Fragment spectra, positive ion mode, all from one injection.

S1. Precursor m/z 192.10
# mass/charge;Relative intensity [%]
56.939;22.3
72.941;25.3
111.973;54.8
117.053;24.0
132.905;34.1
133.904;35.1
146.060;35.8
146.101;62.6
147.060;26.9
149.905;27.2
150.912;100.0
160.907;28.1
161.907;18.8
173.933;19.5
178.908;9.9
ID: Likely inorganic or metal-containing ion. A better scan would help confirm this. (p = 0.78) The spectrum may be mixed. RT 3.9 min.

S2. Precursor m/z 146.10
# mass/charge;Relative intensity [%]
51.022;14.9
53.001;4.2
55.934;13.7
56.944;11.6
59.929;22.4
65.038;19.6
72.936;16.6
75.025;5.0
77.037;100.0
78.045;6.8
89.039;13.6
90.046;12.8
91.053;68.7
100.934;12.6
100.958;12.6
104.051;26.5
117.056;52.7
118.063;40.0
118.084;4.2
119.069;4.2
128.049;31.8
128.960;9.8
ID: Likely inorganic or metal-containing ion. A better scan would help confirm this. (p = 0.78). RT 3.9 min.

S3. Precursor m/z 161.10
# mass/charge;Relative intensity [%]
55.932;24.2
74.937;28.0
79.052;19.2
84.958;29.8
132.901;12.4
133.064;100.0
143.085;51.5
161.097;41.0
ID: Likely inorganic or metal-containing ion. A better scan would help confirm this. (p = 0.78). RT 4.0 min.

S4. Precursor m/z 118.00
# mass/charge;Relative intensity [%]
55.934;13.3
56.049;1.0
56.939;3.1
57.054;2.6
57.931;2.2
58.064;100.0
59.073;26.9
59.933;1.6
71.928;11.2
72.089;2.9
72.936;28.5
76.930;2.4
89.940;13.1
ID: Likely inorganic or metal-containing ion. (p = 0.80). RT 4.0 min.

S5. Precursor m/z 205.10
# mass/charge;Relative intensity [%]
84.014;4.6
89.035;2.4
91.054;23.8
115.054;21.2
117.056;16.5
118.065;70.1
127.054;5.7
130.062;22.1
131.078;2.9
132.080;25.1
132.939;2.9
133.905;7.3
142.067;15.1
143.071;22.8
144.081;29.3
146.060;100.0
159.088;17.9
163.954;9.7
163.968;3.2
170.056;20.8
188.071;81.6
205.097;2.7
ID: By mass alone: 127.054 C10H7+, 115.054 C9H7+. RT 4.0 min.

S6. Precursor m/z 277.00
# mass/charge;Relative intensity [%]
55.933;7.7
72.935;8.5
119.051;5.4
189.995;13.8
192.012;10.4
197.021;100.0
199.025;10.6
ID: Likely inorganic or metal-containing ion. A better scan would help confirm this. (p = 0.78). RT 4.0 min.

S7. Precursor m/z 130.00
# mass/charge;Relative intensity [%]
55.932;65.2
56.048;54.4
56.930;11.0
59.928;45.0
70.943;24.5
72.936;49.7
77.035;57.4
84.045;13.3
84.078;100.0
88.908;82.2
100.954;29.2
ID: Likely inorganic or metal-containing ion. A better scan would help confirm this. (p = 0.78). RT 4.0 min.

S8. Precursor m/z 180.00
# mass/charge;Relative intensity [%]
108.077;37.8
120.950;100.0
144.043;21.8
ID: Likely inorganic or metal-containing ion. A better scan would help confirm this. (p = 0.78). RT 4.0 min.

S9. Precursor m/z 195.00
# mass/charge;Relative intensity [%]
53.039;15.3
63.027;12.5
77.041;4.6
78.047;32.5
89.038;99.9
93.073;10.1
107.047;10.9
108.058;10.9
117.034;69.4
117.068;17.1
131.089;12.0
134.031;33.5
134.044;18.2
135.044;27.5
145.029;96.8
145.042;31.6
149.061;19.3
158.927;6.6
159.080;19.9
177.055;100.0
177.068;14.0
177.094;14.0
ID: No confident match or formula. RT 4.0 min.

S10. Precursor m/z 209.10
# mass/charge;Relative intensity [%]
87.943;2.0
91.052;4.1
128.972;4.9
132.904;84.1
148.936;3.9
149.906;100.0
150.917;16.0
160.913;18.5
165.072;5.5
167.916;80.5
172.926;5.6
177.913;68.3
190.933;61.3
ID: Likely inorganic or metal-containing ion. (p = 0.80). RT 4.0 min.

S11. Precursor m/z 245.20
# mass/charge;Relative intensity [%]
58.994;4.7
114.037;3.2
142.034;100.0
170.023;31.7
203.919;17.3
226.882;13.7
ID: Likely inorganic or metal-containing ion. A better scan would help confirm this. (p = 0.78). RT 4.0 min.

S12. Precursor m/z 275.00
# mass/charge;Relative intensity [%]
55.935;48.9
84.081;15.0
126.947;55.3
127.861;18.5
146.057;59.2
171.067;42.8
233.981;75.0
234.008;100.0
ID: Likely inorganic or metal-containing ion. A better scan would help confirm this. (p = 0.78). RT 4.0 min.

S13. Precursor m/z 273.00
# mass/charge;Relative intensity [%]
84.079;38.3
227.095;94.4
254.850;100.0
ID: Likely inorganic or metal-containing ion. A better scan would help confirm this. (p = 0.78). RT 4.0 min.

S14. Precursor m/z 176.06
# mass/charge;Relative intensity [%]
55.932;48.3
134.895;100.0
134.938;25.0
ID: Likely inorganic or metal-containing ion. A better scan would help confirm this. (p = 0.78). RT 4.0 min.

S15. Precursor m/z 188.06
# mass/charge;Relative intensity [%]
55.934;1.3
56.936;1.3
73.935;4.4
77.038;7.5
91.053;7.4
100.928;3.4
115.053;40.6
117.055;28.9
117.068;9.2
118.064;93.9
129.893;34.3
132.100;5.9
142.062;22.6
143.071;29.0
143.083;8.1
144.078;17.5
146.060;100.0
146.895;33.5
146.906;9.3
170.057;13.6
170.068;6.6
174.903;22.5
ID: Likely inorganic or metal-containing ion. A better scan would help confirm this. (p = 0.78). RT 4.0 min.

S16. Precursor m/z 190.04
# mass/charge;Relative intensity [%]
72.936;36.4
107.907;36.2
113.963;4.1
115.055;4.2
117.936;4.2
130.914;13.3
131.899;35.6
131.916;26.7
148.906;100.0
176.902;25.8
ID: Likely inorganic or metal-containing ion. A better scan would help confirm this. (p = 0.78). RT 4.0 min.

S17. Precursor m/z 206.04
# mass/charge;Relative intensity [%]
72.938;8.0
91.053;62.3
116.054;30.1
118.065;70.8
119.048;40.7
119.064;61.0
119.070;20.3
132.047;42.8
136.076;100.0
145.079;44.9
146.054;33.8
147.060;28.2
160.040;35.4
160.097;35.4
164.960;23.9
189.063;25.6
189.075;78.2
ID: Likely siloxane background ion. A better scan would help confirm this. (p = 0.93). RT 4.0 min.

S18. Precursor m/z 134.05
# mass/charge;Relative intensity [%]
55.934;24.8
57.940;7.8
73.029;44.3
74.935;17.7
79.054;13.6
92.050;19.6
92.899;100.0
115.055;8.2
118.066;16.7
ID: Likely inorganic or metal-containing ion. A better scan would help confirm this. (p = 0.78). RT 4.0 min.

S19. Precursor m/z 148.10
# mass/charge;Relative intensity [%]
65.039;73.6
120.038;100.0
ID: Likely inorganic or metal-containing ion. A better scan would help confirm this. (p = 0.75). RT 4.0 min.

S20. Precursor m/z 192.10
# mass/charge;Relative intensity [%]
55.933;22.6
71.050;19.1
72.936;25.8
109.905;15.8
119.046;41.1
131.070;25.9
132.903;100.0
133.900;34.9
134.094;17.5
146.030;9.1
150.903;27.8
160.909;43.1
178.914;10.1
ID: Likely inorganic or metal-containing ion. A better scan would help confirm this. (p = 0.78). RT 4.0 min.

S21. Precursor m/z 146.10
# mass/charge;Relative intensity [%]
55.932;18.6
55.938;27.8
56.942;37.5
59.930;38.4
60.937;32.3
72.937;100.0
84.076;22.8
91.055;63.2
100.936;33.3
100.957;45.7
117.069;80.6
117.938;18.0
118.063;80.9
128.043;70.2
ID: Likely inorganic or metal-containing ion. A better scan would help confirm this. (p = 0.78). RT 4.0 min.

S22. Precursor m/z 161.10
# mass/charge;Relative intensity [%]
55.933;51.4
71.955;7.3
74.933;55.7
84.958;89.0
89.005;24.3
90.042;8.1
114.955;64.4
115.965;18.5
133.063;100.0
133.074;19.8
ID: Likely inorganic or metal-containing ion. A better scan would help confirm this. (p = 0.78). RT 4.0 min.

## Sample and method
Source: Mus musculus
Mass spectrometer: ABI Sciex 5600 TripleTOF
Preparation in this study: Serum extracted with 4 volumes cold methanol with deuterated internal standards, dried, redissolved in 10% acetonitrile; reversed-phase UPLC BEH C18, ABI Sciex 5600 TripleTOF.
Sample metadata: treatment: none (chow diet); genotype: Ahr heterozygous (Ahr+/-); material: serum; chromatography: Reversed phase; ACQUITY UPLC BEH C18 (100 x 2.1mm,1.7um)
Data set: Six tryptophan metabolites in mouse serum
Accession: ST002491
